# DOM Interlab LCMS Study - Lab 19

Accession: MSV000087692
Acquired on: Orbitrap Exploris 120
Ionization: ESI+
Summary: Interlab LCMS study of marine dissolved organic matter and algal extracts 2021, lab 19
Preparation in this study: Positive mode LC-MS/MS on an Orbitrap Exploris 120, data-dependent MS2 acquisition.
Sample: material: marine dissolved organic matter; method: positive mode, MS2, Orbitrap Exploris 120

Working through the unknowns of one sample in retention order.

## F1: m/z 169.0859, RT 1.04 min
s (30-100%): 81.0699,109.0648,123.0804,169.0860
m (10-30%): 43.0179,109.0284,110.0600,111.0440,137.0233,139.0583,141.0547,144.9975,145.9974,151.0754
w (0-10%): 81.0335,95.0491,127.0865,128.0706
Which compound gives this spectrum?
Precursor loses H2O to 151.0754, C2H4 to 141.0547, C2H4O2 to 109.0648. C9H13O3+; most likely C9H12O3 as [M+H]+. No structure assigned.

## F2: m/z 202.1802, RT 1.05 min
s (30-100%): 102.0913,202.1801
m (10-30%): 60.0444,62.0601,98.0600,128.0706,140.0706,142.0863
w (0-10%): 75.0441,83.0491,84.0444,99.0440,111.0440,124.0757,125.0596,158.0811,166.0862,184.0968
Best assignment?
Tentatively 4-Hydroxy-1-(2-hydroxyethyl)-2,2,6,6-tetramethylpiperidine, CC1(C)CC(O)CC(C)(C)N1CCO or a related isomer (C11H23NO2, [M+H]+).
Ranked candidates for C11H23NO2 [M+H]+: 4-Hydroxy-1-(2-hydroxyethyl)-2,2,6,6-tetramethylpiperidine, CC1(C)CC(O)CC(C)(C)N1CCO 22% | something else 78%

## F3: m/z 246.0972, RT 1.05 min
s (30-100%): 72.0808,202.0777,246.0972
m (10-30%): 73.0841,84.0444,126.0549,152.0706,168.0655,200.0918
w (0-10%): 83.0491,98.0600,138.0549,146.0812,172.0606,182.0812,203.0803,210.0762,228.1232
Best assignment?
Precursor loses 2 H2O to 210.0762, CH2O2 to 200.0918, CH2O2 + H2O to 182.0812, C6H10O5 to 84.0444. Assigned ions: 200.0918 C9H14NO4+, 168.0655 C8H10NO3+, 152.0706 C8H10NO2+, 126.0549 C6H8NO2+, 84.0444 C4H6NO+, 72.0808 C4H10N+. C10H16NO6+; most likely C10H15NO6 as [M+H]+. No structure assigned.
Ranked candidates for C10H15NO6 [M+H]+: Mycosporine glycine, COC1=C(NCC(=O)O)CC(O)(CO)CC1=O 27% | O=C(O)CCC(C(=O)O)N1CCCC1C(=O)O 3% | something else 70%

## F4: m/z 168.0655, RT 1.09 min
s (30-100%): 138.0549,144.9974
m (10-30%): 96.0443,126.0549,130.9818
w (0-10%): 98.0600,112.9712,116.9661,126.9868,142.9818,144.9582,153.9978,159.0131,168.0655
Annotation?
Precursor loses CH2O to 138.0549, C2H2O to 126.0549. Fragment formulas: 138.0549 C7H8NO2+, 126.0549 C6H8NO2+, 98.0600 C5H8NO+, 96.0443 C5H6NO+. Ion formula probably C8H10NO3+. May be an in-source fragment. Much of the strong signal is not assigned to this ion.

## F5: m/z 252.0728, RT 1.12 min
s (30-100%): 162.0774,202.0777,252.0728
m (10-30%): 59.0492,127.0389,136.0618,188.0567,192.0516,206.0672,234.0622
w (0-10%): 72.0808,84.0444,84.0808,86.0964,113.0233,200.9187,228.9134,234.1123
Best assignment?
Precursor loses H2O to 234.0622, CH2O2 to 206.0672, C2H4O2 to 192.0516, CH2O2 + H2O to 188.0567. Main product ions: 234.0622 C9H8N5O3+, 206.0672 C8H8N5O2+, 192.0516 C7H6N5O2+, 188.0567 C8H6N5O+, 162.0774 C7H8N5+, 136.0618 C5H6N5+. Tentatively 2-(9H-purin-6-ylamino)butanedioic acid, O=C(O)CC(Nc1ncnc2[nH]cnc12)C(=O)O or a related isomer (C9H9N5O4, [M+H]+). Likely class: Carboxylic acids and derivatives.
Ranked candidates for C9H9N5O4 [M+H]+: 2-(9H-purin-6-ylamino)butanedioic acid, O=C(O)CC(Nc1ncnc2[nH]cnc12)C(=O)O 16% | something else 84%

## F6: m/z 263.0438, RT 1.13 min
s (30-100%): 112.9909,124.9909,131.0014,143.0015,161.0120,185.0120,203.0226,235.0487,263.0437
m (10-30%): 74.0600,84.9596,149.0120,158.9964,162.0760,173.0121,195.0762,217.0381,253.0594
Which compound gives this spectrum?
Probably not a sample metabolite as such: calcium adduct ion, CaC8H15O7+.

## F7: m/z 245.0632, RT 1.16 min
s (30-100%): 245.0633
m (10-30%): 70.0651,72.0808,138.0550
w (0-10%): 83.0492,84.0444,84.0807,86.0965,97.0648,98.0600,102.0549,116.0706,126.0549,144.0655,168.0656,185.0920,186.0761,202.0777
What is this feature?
Small ions: 138.0550 C7H8NO2+, 126.0549 C6H8NO2+, 102.0549 C4H8NO2+, 84.0444 C4H6NO+, 70.0651 C4H8N+.

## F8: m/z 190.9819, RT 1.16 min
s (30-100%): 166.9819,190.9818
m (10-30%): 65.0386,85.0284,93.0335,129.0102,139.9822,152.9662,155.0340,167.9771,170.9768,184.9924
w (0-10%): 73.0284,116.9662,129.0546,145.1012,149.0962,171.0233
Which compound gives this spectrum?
Reads as metal adduct ion.

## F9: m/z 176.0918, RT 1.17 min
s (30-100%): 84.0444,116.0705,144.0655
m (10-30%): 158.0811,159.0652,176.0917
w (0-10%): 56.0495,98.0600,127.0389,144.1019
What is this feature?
Precursor loses NH3 to 159.0652, H2O to 158.0811, CH4O to 144.0655, C2H4O2 to 116.0705. Assigned ions: 159.0652 C7H11O4+, 144.0655 C6H10NO3+, 116.0705 C5H10NO2+, 84.0444 C4H6NO+. Tentatively dimethyl 2-aminopentanedioate, COC(=O)CCC(N)C(=O)OC (C7H13NO4, [M+H]+).
Ranked candidates for C7H13NO4 [M+H]+: dimethyl 2-aminopentanedioate, COC(=O)CCC(N)C(=O)OC 70% | something else 30%

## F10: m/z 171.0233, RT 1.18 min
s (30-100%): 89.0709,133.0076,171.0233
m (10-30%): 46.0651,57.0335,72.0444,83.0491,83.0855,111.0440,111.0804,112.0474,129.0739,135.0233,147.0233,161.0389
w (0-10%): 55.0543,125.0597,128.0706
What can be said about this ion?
Small ions: 111.0440 C6H7O2+, 83.0491 C5H7O+, 72.0444 C3H6NO+, 57.0335 C3H5O+, 55.0543 C4H7+.

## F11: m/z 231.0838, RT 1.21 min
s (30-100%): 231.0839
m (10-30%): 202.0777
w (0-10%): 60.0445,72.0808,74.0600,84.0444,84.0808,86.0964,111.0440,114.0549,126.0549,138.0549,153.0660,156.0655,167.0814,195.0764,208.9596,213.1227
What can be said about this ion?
Small ions: 167.0814 C8H11N2O2+, 126.0549 C6H8NO2+, 84.0808 C5H10N+, 84.0444 C4H6NO+, 72.0808 C4H10N+.

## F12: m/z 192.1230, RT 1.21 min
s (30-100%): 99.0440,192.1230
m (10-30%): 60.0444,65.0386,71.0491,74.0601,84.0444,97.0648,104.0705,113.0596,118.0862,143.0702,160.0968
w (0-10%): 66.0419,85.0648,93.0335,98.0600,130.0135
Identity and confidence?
Precursor loses CH4O to 160.0968. C8H18NO4+; most likely C8H17NO4 as [M+H]+. No structure assigned.

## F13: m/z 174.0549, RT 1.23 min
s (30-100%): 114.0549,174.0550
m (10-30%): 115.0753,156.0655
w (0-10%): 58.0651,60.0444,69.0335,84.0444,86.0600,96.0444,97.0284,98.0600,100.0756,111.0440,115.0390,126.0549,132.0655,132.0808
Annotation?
Main product ions: 97.0284 C5H5O2+, 69.0335 C4H5O+. Composition C10H8NO2+; not identified further.

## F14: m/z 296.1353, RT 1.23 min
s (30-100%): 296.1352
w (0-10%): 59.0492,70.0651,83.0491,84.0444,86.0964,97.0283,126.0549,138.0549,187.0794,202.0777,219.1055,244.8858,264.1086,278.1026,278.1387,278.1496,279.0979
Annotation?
Precursor loses CH4O to 264.1086. Small ions: 138.0549 C7H8NO2+, 126.0549 C6H8NO2+, 97.0283 C5H5O2+, 70.0651 C4H8N+, 59.0492 C3H7O+.

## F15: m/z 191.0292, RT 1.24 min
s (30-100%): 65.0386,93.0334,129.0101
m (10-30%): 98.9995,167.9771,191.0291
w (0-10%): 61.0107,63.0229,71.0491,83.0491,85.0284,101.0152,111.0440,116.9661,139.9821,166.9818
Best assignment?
Small ions: 65.0386 C5H5+. Tentative formulas, best first: C7H12O2PS+ 0.08.

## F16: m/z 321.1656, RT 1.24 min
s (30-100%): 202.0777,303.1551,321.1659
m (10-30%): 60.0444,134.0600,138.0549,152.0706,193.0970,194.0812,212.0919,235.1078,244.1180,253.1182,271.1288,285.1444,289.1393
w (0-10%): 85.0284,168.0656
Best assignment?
Precursor loses H2O to 303.1551, CH4O to 289.1393, 2 H2O to 285.1444. Assigned ions: 303.1551 C13H23N2O6+, 289.1393 C12H21N2O6+. C13H25N2O7+; most likely C13H24N2O7 as [M+H]+. No structure assigned.

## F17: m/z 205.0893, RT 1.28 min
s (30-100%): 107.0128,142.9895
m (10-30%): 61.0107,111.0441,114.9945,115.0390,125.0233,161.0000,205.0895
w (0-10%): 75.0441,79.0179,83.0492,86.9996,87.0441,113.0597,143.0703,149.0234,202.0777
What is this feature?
Small ions: 143.0703 C7H11O3+, 115.0390 C5H7O3+, 87.0441 C4H7O2+, 83.0492 C5H7O+.

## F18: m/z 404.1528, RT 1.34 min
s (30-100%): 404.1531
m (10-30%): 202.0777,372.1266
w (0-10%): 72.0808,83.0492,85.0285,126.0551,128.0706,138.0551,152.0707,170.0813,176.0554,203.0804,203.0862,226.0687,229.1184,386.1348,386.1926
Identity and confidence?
Precursor loses CH4O to 372.1266. Main product ions: 372.1266 C14H23NNaO9+, 226.0687 C8H13NNaO5+, 126.0551 C6H8NO2+. Ion formula probably C15H27NNaO10+.

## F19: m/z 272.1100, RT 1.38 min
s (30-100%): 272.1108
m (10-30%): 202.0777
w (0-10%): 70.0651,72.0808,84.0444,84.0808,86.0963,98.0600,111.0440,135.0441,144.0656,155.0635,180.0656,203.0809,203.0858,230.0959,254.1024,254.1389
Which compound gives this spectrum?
Ion formula probably C10H19NNaO6+. Another ion of the same compound would help confirm this.

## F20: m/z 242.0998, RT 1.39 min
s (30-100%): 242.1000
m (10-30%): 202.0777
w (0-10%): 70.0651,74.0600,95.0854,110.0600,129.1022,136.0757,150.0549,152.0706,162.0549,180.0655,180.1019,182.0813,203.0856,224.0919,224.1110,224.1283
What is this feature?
Ion formula probably C9H17NNaO5+. Another ion of the same compound would help confirm this.

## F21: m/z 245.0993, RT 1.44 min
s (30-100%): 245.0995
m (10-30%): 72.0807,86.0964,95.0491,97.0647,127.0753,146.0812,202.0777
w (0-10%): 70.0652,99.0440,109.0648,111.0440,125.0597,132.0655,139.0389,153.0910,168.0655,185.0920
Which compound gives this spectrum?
Small ions: 109.0648 C7H9O+, 95.0491 C6H7O+, 86.0964 C5H12N+, 72.0807 C4H10N+, 70.0652 C4H8N+.

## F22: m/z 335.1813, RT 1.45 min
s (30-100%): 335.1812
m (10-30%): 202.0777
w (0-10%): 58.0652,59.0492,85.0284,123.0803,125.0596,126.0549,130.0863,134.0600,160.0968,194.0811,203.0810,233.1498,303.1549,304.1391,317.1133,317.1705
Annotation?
Precursor loses H2O to 317.1705, CH5N to 304.1391, CH4O to 303.1549. Composition C14H27N2O7+; not identified further. Another ion of the same compound would help confirm this.

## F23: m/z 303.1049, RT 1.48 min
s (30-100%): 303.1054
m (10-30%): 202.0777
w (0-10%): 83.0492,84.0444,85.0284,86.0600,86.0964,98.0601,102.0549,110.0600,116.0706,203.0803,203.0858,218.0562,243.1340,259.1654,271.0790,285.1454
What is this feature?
Precursor loses CH4O to 271.0790. Small ions: 86.0964 C5H12N+, 86.0600 C4H8NO+, 85.0284 C4H5O2+, 84.0444 C4H6NO+, 83.0492 C5H7O+. Tentative formulas, best first: C17H19O3S+ 0.33.

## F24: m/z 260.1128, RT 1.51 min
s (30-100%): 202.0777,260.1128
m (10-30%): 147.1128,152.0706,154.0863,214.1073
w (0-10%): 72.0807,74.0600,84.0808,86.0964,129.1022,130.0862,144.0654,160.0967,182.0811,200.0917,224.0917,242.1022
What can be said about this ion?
Precursor loses 2 H2O to 224.0917, CH2O2 to 214.1073, C2H4O2 to 200.0917, C6H8O6 to 84.0808. Fragment formulas: 224.0917 C11H14NO4+, 214.1073 C10H16NO4+, 182.0811 C9H12NO3+, 154.0863 C8H12NO2+, 152.0706 C8H10NO2+, 130.0862 C6H12NO2+. C11H18NO6+; most likely C11H17NO6 as [M+H]+. No structure assigned.

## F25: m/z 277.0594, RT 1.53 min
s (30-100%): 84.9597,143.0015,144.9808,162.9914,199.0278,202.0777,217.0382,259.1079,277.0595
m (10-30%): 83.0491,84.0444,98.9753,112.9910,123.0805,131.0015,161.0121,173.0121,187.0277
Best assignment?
Precursor loses C2H4O2 to 217.0382, C6H10O4 to 131.0015. Small ions: 84.0444 C4H6NO+, 83.0491 C5H7O+.
